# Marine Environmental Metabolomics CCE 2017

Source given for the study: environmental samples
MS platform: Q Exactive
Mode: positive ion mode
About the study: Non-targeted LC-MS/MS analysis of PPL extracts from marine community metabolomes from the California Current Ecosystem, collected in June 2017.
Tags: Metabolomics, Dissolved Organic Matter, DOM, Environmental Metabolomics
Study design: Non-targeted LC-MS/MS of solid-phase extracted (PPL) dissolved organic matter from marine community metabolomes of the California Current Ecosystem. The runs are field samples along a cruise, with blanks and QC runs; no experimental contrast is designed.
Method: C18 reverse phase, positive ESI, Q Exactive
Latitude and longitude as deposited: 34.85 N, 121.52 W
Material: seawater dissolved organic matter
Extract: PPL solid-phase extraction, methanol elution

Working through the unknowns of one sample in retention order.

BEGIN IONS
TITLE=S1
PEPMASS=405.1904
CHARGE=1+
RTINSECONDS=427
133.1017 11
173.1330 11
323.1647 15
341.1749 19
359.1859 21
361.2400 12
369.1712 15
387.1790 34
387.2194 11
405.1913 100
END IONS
Low-mass fragments fit 173.1330 C13H17+, 133.1017 C10H13+.

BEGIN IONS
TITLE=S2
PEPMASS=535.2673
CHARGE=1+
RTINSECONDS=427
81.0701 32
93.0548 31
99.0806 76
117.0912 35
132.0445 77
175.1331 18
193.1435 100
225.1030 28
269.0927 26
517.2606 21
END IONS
Low-mass fragments fit 117.0912 C6H13O2+, 99.0806 C6H11O+, 93.0548 C3H9O3+, 81.0701 C6H9+.

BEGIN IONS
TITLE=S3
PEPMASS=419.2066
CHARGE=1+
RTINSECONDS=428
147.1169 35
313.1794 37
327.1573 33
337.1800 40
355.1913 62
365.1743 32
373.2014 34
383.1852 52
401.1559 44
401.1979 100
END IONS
Low-mass fragments fit 147.1169 C11H15+.

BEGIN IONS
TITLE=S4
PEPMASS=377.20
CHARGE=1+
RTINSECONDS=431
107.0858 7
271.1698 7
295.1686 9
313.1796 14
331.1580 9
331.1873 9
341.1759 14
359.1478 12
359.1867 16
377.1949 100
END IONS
Likely calcium adduct ion: CaC17H36NO3Cl+. Confidence 0.52.

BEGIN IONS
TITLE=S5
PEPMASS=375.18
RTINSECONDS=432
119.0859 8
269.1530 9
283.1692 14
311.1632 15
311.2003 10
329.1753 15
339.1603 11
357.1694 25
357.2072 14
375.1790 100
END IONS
Low-mass fragments fit 119.0859 C9H11+.

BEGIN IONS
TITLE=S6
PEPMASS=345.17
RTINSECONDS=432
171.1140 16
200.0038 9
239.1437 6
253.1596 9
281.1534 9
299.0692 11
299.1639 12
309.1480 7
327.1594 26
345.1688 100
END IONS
Unknown.

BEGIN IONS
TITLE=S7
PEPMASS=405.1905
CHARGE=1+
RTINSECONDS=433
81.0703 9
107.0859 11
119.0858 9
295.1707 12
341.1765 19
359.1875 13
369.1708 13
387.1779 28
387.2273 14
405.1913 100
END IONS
Low-mass fragments fit 119.0858 C9H11+, 107.0859 C8H11+, 81.0703 C6H9+.

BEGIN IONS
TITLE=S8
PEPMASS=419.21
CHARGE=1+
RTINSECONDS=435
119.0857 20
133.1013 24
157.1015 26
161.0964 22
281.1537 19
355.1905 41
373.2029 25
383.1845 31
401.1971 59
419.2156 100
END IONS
Low-mass fragments fit 157.1015 C12H13+, 133.1013 C10H13+, 119.0857 C9H11+.

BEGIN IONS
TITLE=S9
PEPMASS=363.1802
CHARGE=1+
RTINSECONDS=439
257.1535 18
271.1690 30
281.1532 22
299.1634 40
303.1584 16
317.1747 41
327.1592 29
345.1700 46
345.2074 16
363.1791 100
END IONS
Unknown.

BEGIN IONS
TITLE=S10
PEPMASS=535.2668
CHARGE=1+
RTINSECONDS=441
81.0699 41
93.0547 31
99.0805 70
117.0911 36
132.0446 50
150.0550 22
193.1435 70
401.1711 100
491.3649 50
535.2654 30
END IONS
Low-mass fragments fit 117.0911 C6H13O2+, 99.0805 C6H11O+, 93.0547 C3H9O3+, 81.0699 C6H9+.

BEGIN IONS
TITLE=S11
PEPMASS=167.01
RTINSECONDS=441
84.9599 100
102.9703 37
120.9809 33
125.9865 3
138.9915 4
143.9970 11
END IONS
Likely calcium adduct ion: CaC3H8N2O2Na+. Confidence 0.86.

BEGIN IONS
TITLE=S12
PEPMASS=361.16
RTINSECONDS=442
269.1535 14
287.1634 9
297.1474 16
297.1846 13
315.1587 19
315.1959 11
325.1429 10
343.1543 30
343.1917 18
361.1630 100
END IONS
Likely calcium adduct ion: CaC15H31NO4S+. Confidence 0.56.

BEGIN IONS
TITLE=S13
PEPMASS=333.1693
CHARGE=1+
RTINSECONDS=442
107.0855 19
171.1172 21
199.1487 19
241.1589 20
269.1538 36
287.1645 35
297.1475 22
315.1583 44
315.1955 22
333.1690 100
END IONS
Low-mass fragments fit 171.1172 C13H15+, 107.0855 C8H11+.

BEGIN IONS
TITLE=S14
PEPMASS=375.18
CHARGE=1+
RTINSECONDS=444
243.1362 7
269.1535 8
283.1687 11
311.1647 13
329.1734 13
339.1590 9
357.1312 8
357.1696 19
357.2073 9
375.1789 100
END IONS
No annotation.

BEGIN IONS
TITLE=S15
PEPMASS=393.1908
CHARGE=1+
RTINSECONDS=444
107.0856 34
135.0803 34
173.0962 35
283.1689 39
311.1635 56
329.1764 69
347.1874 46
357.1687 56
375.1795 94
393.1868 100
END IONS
Low-mass fragments fit 135.0803 C9H11O+, 107.0856 C8H11+.
